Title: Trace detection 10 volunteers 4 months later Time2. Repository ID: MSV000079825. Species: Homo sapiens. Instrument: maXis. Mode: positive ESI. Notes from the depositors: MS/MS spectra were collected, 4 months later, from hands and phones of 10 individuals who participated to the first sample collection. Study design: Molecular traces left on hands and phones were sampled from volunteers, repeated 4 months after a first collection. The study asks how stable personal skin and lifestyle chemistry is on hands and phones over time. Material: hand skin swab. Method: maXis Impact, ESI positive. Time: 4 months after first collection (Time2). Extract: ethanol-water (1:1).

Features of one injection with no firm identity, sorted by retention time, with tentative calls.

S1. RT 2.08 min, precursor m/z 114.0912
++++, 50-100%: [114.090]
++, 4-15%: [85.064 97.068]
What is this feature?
Best ion formula, uncertain: C6H12NO+. This scan alone may not settle the call. Estimated probability 0.89.
Fragment ions: 85.064 C5H9O+; 114.090 precursor

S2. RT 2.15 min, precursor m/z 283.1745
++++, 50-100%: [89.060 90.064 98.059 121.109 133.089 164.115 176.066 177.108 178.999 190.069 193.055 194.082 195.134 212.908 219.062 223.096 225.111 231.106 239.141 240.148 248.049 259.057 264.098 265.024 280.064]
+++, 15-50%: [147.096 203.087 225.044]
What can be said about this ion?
Best ion formula, uncertain: C12H27O7+. This scan alone may not settle the call. Much of the strong signal is not assigned to this ion.

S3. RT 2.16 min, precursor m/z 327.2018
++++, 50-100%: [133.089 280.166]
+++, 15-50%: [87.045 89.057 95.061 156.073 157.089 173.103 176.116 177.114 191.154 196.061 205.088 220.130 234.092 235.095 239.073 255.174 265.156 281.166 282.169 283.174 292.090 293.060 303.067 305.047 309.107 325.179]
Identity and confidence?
Best ion formula, uncertain: C14H31O8+. This scan alone may not settle the call. Much of the strong signal is not assigned to this ion.

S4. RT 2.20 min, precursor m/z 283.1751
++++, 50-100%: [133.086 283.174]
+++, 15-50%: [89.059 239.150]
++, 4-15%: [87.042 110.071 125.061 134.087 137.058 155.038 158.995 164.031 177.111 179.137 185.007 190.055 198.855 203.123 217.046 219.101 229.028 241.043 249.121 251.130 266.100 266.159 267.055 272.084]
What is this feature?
[M+H]+ of C12H26O7; best candidate, uncertain: Hexaethylene glycol, OCCOCCOCCOCCOCCOCCO.

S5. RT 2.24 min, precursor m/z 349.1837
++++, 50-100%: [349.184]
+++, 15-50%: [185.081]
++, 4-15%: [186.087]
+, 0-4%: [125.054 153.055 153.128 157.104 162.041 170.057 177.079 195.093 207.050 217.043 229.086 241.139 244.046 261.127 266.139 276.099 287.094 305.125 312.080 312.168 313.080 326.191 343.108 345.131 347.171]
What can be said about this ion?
Tentatively heptaethylene glycol, OCCOCCOCCOCCOCCOCCOCCO or a related isomer (C14H30O8, [M+Na]+). This ion alone may not settle the call. Estimated probability 0.63.
Fragment ions: 153.055 C8H9O3+; 153.128 C10H17O+; 185.081 C9H13O4+; 241.139 C11H22NaO4+; 349.184 precursor

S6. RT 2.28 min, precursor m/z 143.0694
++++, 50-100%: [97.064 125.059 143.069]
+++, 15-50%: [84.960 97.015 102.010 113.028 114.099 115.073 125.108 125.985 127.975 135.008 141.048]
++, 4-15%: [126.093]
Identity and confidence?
Likely formula C7H10O3 ([M+H]+, ion C7H11O3+).

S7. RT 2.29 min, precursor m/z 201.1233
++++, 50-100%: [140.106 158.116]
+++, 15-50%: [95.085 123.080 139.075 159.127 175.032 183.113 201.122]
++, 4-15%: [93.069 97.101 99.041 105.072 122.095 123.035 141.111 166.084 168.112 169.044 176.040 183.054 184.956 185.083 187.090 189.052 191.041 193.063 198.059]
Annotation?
Likely formula C9H16N2O3 ([M+H]+, ion C9H17N2O3+). Estimated probability 0.77.
Fragment ions: 93.069 C7H9+; 95.085 C7H11+; 97.101 C7H13+; 122.095 C8H12N+; 123.080 C8H11O+; 139.075 C8H11O2+; 140.106 C8H14NO+; 158.116 C8H16NO2+; 166.084 C9H12NO2+; 183.113 C9H15N2O2+; 201.122 precursor

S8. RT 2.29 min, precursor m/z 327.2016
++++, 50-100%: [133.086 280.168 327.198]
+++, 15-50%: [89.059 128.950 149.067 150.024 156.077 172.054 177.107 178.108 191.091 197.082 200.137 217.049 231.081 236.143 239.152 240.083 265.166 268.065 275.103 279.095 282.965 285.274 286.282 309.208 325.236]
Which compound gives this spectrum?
[M+H]+ of C14H30O8; best candidate, uncertain: heptaethylene glycol, OCCOCCOCCOCCOCCOCCOCCO. Much of the strong signal is not assigned to this ion.

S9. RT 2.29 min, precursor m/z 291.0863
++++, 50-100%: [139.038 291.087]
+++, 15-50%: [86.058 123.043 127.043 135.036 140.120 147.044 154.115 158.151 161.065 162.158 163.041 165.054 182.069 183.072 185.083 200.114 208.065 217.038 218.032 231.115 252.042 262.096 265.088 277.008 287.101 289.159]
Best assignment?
Best ion formula, uncertain: C15H15O6+. Much of the strong signal is not assigned to this ion.

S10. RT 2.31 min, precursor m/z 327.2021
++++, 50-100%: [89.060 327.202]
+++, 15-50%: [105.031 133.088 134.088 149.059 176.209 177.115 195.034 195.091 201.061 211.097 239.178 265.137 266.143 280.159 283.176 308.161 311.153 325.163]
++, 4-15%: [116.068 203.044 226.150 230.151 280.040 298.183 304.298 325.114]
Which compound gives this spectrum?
[M+H]+ of C14H30O8; best candidate, uncertain: heptaethylene glycol, OCCOCCOCCOCCOCCOCCOCCO. Much of the strong signal is not assigned to this ion.

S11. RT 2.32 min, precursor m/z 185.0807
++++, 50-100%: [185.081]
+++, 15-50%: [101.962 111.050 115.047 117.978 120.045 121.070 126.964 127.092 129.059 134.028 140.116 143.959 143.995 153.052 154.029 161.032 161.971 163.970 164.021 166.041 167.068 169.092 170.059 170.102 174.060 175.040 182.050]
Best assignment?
The ion is C9H13O4+. This scan alone may not settle the call. Much of the strong signal is not assigned to this ion.

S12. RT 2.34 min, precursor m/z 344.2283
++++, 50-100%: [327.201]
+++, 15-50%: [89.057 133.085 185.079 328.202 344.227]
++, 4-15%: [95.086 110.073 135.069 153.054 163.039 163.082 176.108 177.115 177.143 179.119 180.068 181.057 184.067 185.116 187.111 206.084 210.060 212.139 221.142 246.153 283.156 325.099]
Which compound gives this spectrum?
Likely heptaethylene glycol, OCCOCCOCCOCCOCCOCCOCCO (C14H30O8, [M+NH4]+). This scan alone may not settle the call. Estimated probability 0.76.
Fragment ions: 95.086 C7H11+; 133.085 C6H13O3+ (*CCOCCOCCO); 153.054 C8H9O3+; 176.108 C11H14NO+; 185.079 C9H13O4+; 185.116 C10H17O3+; 187.111 C13H15O+; 327.201 C14H31O8+; 344.227 precursor
Chance of each structure for C14H30O8 [M+NH4]+: 0.76 heptaethylene glycol, OCCOCCOCCOCCOCCOCCOCCO; 0.24 other

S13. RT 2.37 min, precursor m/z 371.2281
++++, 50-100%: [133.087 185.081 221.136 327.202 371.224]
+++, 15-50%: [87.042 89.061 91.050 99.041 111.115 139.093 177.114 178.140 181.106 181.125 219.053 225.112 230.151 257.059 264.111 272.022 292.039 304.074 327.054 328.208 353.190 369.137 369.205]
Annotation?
Best ion formula, uncertain: C16H35O9+. This scan alone may not settle the call. Much of the strong signal is not assigned to this ion.

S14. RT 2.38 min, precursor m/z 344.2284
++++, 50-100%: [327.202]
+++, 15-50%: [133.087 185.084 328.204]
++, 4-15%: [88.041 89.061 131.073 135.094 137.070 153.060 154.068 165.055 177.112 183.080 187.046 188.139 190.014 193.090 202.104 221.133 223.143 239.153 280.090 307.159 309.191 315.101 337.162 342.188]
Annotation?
Likely heptaethylene glycol, OCCOCCOCCOCCOCCOCCOCCO (C14H30O8, [M+NH4]+). This scan alone may not settle the call. Estimated probability 0.77.
Fragment ions: 89.061 C4H9O2+ (*CCOCCO); 133.087 C6H13O3+ (*CCOCCOCCO); 165.055 C9H9O3+; 177.112 C8H17O4+ (*CCOCCOCCOCCO); 187.046 C4H11O8+; 309.191 C14H29O7+; 327.202 C14H31O8+
Chance of each structure for C14H30O8 [M+NH4]+: 0.77 heptaethylene glycol, OCCOCCOCCOCCOCCOCCOCCO; 0.23 other

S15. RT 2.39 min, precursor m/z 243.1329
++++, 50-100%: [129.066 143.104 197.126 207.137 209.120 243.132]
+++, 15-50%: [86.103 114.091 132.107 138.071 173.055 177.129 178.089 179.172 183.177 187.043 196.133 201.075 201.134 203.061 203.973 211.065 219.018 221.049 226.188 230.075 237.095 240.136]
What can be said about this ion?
Best ion formula, uncertain: C11H19N2O4+. This scan alone may not settle the call. Much of the strong signal is not assigned to this ion.
